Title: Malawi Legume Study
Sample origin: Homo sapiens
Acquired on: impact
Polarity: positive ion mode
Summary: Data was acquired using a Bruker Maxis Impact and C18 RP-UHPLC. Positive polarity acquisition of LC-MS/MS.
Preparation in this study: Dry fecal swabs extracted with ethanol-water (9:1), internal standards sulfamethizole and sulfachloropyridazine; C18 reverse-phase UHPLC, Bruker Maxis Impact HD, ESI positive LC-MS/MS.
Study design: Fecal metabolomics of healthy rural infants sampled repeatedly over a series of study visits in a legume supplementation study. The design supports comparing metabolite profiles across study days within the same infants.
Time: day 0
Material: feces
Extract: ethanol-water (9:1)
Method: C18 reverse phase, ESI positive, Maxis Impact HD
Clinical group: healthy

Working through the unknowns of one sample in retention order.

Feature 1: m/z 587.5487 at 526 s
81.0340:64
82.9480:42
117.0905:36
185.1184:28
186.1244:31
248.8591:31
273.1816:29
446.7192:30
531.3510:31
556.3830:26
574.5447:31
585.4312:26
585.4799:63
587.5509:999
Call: Best ion formula, uncertain: C36H72N2NaO2+. This ion alone may not settle the call.

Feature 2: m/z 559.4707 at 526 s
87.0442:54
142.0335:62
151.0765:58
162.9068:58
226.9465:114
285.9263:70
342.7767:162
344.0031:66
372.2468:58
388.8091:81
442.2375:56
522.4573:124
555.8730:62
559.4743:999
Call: Best ion formula, uncertain: C36H63O4+. This scan alone may not settle the call.

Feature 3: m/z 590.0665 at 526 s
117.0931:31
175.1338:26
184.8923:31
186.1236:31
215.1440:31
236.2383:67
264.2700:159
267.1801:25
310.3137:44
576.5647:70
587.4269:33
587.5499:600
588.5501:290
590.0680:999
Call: Reads as inorganic or metal-containing ion. Estimated probability 0.80.

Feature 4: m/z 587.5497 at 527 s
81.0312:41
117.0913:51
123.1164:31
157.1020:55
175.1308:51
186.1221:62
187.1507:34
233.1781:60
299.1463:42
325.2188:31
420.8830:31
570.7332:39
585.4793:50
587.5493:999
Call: Best ion formula, uncertain: C36H72N2NaO2+. This ion alone may not settle the call.

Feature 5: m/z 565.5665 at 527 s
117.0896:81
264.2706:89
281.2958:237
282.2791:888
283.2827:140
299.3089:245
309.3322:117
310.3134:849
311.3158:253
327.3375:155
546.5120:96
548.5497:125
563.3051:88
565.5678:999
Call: [M+H]+ of C36H72N2O2; probably N-[2-(hexadecanoylamino)ethyl]octadecanamide, CCCCCCCCCCCCCCCCCC(=O)NCCNC(=O)CCCCCCCCCCCCCCC or a near isomer. Class: Fatty Acyls. Estimated probability 0.74.
Structure candidates for C36H72N2O2 [M+H]+, most likely first: N-[2-(hexadecanoylamino)ethyl]octadecanamide, CCCCCCCCCCCCCCCCCC(=O)NCCNC(=O)CCCCCCCCCCCCCCC: 0.74; none of these: 0.26
Assigned peaks: 264.2706 C18H34N+; 281.2958 C18H37N2+; 282.2791 C18H36NO+; 299.3089 C18H39N2O+; 310.3134 C20H40NO+; 327.3375 C20H43N2O+; 565.5678 C36H73N2O2+ (precursor)

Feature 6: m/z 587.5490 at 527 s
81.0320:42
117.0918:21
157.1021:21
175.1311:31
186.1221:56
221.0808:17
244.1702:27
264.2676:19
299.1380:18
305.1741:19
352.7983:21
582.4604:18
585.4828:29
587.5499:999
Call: Best ion formula, uncertain: C36H72N2NaO2+. This ion alone may not settle the call.

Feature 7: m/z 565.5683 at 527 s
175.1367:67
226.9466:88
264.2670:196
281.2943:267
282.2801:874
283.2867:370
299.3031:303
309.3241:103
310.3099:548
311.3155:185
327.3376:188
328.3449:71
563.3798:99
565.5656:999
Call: Ion C36H73N2O2+, likely [M+H]+ of C36H72N2O2; structure open. Estimated probability 0.79.
Structure candidates for C36H72N2O2 [M+H]+, most likely first: N-[2-(hexadecanoylamino)ethyl]octadecanamide, CCCCCCCCCCCCCCCCCC(=O)NCCNC(=O)CCCCCCCCCCCCCCC: 0.32; N-[4-(hexadecanoylamino)butyl]hexadecanamide, CCCCCCCCCCCCCCCC(=O)NCCCCNC(=O)CCCCCCCCCCCCCCC: 0.07; 2-[2-(octadecanoylamino)ethyl]hexadecanamide, CCCCCCCCCCCCCCCCCC(=O)NCCC(CCCCCCCCCCCCCC)C(N)=O: 0.03; none of these: 0.58
Assigned peaks: 281.2943 C18H37N2+; 282.2801 C18H36NO+; 310.3099 C20H40NO+; 327.3376 C20H43N2O+; 565.5656 C36H73N2O2+ (precursor)

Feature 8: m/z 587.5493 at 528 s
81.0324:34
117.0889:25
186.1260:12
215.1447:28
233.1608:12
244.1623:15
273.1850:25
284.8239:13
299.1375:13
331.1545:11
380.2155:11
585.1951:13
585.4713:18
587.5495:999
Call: Best ion formula, uncertain: C36H72N2NaO2+. This ion alone may not settle the call.

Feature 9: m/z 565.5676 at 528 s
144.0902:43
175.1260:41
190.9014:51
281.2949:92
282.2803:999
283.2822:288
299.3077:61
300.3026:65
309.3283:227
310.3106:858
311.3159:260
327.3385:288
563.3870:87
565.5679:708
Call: [M+H]+ of C36H72N2O2; probably N-[2-(hexadecanoylamino)ethyl]octadecanamide, CCCCCCCCCCCCCCCCCC(=O)NCCNC(=O)CCCCCCCCCCCCCCC or a near isomer. Estimated probability 0.71.
Structure candidates for C36H72N2O2 [M+H]+, most likely first: N-[2-(hexadecanoylamino)ethyl]octadecanamide, CCCCCCCCCCCCCCCCCC(=O)NCCNC(=O)CCCCCCCCCCCCCCC: 0.71; none of these: 0.29
Assigned peaks: 281.2949 C18H37N2+; 282.2803 C18H36NO+; 299.3077 C18H39N2O+; 309.3283 C20H41N2+; 310.3106 C20H40NO+; 327.3385 C20H43N2O+; 565.5679 C36H73N2O2+ (precursor)

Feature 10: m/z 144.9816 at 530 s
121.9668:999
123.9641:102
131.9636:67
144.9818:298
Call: Reads as inorganic or metal-containing ion. Estimated probability 0.80.

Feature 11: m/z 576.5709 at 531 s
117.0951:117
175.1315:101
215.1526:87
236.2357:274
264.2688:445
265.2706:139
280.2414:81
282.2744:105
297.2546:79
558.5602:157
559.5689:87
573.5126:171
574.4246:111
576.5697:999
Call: Best ion formula, uncertain: C38H74NO2+.

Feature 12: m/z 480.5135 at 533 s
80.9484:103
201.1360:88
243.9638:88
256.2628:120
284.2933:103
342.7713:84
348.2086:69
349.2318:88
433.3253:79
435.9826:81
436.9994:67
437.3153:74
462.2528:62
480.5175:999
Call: Best ion formula, uncertain: C32H66NO+. This scan alone may not settle the call.

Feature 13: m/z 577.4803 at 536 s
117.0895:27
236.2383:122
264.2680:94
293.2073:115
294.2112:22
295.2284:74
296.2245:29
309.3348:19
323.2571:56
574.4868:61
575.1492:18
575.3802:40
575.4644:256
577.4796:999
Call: Ranked ion formulas (unconfirmed): C31H65N2O7+ (69% of fragment height). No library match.

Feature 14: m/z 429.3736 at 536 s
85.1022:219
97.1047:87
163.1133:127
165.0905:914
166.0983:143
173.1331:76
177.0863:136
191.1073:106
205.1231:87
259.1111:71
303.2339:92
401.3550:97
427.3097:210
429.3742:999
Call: Ion formula C29H49O2+; adduct and structure open.

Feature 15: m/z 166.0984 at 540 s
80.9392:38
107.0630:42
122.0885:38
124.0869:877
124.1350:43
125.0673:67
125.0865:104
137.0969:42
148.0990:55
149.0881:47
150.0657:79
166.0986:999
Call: Ion C8H12N3O+, likely [M+H]+ of C8H11N3O; structure open. Class: Organonitrogen compounds. This scan alone may not settle the call. Estimated probability 0.91.
Assigned peaks: 124.0869 C6H10N3+ (C2H2O lost); 150.0657 C7H8N3O+ (CH4 lost); 166.0986 C8H12N3O+ (precursor)

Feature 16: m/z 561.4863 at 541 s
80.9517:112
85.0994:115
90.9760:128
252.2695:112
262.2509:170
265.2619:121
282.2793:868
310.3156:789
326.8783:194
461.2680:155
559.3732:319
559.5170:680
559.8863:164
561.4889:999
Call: Best ion formula, uncertain: C36H65O4+. This scan alone may not settle the call. Some main peaks are unassigned, so the spectrum may be mixed.

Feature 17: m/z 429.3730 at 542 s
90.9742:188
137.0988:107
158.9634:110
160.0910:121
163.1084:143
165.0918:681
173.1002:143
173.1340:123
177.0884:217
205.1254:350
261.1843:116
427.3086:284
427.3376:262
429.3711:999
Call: Best ion formula, uncertain: C29H49O2+.

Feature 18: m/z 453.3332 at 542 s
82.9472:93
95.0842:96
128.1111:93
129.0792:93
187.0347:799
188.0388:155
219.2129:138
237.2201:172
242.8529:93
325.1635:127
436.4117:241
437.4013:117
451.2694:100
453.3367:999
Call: Best ion formula, uncertain: C28H46NaO3+. This scan alone may not settle the call.

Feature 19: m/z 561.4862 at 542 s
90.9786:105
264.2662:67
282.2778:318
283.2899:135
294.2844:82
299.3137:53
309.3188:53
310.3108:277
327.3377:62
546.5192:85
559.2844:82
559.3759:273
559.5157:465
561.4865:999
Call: Best ion formula, uncertain: C36H65O4+. This scan alone may not settle the call.

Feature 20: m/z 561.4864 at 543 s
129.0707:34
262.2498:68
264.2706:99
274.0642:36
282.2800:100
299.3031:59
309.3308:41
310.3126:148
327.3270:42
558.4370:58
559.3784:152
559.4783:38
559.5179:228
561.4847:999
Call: Best ion formula, uncertain: C34H66NaO4+. This ion alone may not settle the call.

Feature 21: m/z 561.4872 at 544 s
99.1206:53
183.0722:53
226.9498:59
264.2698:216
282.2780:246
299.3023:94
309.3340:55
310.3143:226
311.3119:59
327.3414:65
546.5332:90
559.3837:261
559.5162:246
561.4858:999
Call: Best ion formula, uncertain: C34H66NaO4+. This ion alone may not settle the call.

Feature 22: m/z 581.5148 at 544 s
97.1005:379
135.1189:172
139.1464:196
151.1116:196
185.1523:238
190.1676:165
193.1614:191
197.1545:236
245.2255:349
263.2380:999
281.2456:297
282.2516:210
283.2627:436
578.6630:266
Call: Ion C36H69O5+, likely [M+H]+ of C36H68O5; structure open.

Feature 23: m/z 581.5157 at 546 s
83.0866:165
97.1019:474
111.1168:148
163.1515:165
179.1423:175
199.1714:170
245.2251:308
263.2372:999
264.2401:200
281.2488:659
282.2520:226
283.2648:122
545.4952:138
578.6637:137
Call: Tentatively 12-[(Z,12R)-12-hydroxyoctadec-9-enoyl]oxyoctadecanoic acid, CCCCCCC(O)CC=CCCCCCCCC(=O)OC(CCCCCC)CCCCCCCCCCC(=O)O or a related isomer (C36H68O5, [M+H]+). Class: Fatty Acyls. Estimated probability 0.51.
Structure candidates for C36H68O5 [M+H]+, most likely first: 12-[(Z,12R)-12-hydroxyoctadec-9-enoyl]oxyoctadecanoic acid, CCCCCCC(O)CC=CCCCCCCCC(=O)OC(CCCCCC)CCCCCCCCCCC(=O)O: 0.11; [(Z,12R)-12-hydroxyoctadec-9-enoyl] 12-hydroxyoctadecanoate, CCCCCCC(O)CC=CCCCCCCCC(=O)OC(=O)CCCCCCCCCCC(O)CCCCCC: 0.04; none of these: 0.85
Assigned peaks: 83.0866 C6H11+; 97.1019 C7H13+; 111.1168 C8H15+; 199.1714 C12H23O2+; 263.2372 C18H31O+; 281.2488 C18H33O2+; 283.2648 C18H35O2+; 545.4952 C36H65O3+ (2 H2O lost)

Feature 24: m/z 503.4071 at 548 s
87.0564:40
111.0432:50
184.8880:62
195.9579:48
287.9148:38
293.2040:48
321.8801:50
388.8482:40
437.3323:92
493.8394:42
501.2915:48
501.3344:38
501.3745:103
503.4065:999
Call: Ion formula C30H56NaO4+; adduct and structure open. This ion alone may not settle the call.

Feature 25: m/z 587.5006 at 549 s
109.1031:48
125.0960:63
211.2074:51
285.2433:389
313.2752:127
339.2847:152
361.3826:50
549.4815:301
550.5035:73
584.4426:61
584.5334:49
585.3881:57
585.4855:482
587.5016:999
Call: Best ion formula, uncertain: C36H68NaO4+. This scan alone may not settle the call.

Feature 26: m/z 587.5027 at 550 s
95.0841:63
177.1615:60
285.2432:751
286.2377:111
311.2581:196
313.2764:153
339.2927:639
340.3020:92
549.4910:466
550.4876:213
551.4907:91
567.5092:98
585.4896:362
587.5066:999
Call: Ion C36H68NaO4+, likely [M+Na]+ of C36H68O4; structure open. Class: Fatty Acyls. This scan alone may not settle the call. Estimated probability 0.84.
Structure candidates for C36H68O4 [M+Na]+, most likely first: 19-[(Z)-hexadec-9-enoyl]oxyicosanoic acid, CCCCCCC=CCCCCCCCC(=O)OC(C)CCCCCCCCCCCCCCCCCC(=O)O: 0.05; CCCCCCC=CCCCCCCCC(=O)OCCOC(=O)CCCCCCCCCCCCCCCCC (in silico): 0.04; 7-[(Z)-hexadec-9-enoyl]oxyicosanoic acid, CCCCCCC=CCCCCCCCC(=O)OC(CCCCCCCCCCCCC)CCCCCC(=O)O: 0.03; 5-[(Z)-hexadec-9-enoyl]oxyicosanoic acid, CCCCCCC=CCCCCCCCC(=O)OC(CCCCCCCCCCCCCCC)CCCC(=O)O: 0.03; 6-[(Z)-hexadec-9-enoyl]oxyicosanoic acid, CCCCCCC=CCCCCCCCC(=O)OC(CCCCCCCCCCCCCC)CCCCC(=O)O: 0.03; none of these: 0.82
Assigned peaks: 285.2432 C17H33O3+; 313.2764 C19H37O3+; 339.2927 C21H39O3+; 587.5066 C36H68NaO4+ (precursor)

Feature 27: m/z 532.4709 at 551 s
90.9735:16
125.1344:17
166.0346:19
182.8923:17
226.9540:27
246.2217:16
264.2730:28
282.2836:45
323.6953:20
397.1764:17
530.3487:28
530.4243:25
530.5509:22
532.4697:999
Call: Ion formula C32H63NNaO3+; adduct and structure open. This ion alone may not settle the call.

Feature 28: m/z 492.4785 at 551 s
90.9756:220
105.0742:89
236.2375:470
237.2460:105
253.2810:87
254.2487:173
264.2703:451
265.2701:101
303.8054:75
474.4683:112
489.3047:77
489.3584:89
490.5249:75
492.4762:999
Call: Best ion formula, uncertain: C32H62NO2+.

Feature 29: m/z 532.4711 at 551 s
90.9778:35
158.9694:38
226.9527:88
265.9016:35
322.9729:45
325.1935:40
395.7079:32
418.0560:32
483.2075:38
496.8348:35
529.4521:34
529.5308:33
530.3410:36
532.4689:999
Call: Ion formula C32H63NNaO3+; adduct and structure open. This ion alone may not settle the call.
